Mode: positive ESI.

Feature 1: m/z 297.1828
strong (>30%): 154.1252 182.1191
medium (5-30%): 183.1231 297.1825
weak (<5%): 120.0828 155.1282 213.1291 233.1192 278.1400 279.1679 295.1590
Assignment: Ion C15H25N2O4+, likely [M+H]+ of C15H24N2O4; structure open. Retention 3.0 min.

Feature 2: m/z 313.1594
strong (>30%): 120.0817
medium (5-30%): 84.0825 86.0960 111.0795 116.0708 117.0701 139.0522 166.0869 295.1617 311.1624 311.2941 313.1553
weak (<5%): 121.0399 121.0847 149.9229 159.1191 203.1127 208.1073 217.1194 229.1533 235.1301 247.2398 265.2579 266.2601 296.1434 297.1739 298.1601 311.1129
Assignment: By mass alone: 120.0817 C8H10N+, 116.0708 C5H10NO2+, 86.0960 C5H12N+, 84.0825 C5H10N+. Formula candidates: C15H25N2O3S+, score 0.11. Retention 3.1 min.

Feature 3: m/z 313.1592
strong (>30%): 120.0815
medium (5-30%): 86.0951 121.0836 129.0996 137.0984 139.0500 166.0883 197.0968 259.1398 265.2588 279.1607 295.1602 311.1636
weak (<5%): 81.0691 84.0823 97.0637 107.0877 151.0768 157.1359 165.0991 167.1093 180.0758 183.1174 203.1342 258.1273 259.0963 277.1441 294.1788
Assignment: Ion C18H21N2O3+, likely [M+H]+ of C18H20N2O3; structure open. A better scan would help confirm this. Retention 3.0 min.
Ranked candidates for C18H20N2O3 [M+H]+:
- Phe-Phe, NC(Cc1ccccc1)C(=O)NC(Cc1ccccc1)C(=O)O (0.25)
- none of these (0.75)

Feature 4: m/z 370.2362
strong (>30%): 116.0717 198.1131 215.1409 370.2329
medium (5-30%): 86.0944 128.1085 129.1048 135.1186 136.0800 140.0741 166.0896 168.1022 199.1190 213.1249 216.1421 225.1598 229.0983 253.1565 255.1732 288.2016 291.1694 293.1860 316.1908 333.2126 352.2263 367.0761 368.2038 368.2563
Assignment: Neutral losses: H2O to 352.2263. By mass alone: 135.1186 C10H15+, 116.0717 C5H10NO2+. Retention 3.1 min.

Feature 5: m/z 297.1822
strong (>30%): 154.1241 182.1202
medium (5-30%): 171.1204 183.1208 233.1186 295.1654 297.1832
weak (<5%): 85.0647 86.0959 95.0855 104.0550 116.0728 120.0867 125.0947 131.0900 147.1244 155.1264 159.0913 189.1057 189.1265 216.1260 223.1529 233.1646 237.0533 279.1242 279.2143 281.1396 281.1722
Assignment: Peaks explained: 233.1186 C14H17O3+, 182.1202 C10H16NO2+, 154.1241 C9H16NO+. Ion C15H25N2O4+, likely [M+H]+ of C15H24N2O4; structure open. Retention 3.0 min.

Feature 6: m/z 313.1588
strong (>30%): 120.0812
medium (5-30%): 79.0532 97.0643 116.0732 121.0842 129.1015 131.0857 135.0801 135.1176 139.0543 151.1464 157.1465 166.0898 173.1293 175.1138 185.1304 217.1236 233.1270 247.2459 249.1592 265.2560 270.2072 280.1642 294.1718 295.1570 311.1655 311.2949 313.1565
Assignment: Ion C18H21N2O3+, likely [M+H]+ of C18H20N2O3; structure open. A better scan would help confirm this. Retention 3.1 min.
Ranked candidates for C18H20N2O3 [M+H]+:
- Phe-Phe, NC(Cc1ccccc1)C(=O)NC(Cc1ccccc1)C(=O)O (0.22)
- none of these (0.78)

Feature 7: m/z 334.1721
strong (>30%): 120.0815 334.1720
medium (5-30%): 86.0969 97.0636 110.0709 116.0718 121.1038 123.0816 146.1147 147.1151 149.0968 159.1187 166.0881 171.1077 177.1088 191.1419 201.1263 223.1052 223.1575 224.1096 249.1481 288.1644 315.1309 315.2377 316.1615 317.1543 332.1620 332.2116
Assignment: Neutral losses: H2O to 316.1615. Ion C15H28NO5S+, likely [M+H]+ of C15H27NO5S; structure open. Class: Carboxylic acids and derivatives. A better scan would help confirm this. Retention 3.1 min.
Ranked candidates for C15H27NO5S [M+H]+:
- CSCCC(NC(=O)CCCCCCCCC(=O)O)C(=O)O (in silico) (0.12)
- none of these (0.88)

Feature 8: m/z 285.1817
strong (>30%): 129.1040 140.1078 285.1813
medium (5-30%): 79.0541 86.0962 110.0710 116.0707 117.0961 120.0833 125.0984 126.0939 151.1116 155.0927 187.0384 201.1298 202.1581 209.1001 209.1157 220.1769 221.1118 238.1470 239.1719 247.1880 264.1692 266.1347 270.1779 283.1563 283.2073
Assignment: Peaks explained: 238.1470 C13H20NO3+, 140.1078 C8H14NO+, 129.1040 C6H13N2O+, 116.0707 C5H10NO2+, 86.0962 C5H12N+, 79.0541 C6H7+. Tentative composition C14H25N2O4+. Retention 3.0 min.

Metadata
Organism or sample type: Mus musculus
Instrument: maXis
Study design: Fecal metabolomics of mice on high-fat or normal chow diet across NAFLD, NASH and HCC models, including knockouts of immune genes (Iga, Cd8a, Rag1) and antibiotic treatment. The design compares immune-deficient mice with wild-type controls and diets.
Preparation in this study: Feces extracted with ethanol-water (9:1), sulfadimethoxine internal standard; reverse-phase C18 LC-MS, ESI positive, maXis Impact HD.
Antibiotics: none
Material: feces
Health: obese, CD8KO
Strain: C57Bl/6
Treatment: high-fat diet
Method: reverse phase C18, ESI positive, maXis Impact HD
Genotype: Cd8a knockout
Time: 6 months
Extract: ethanol-water (9:1)
Data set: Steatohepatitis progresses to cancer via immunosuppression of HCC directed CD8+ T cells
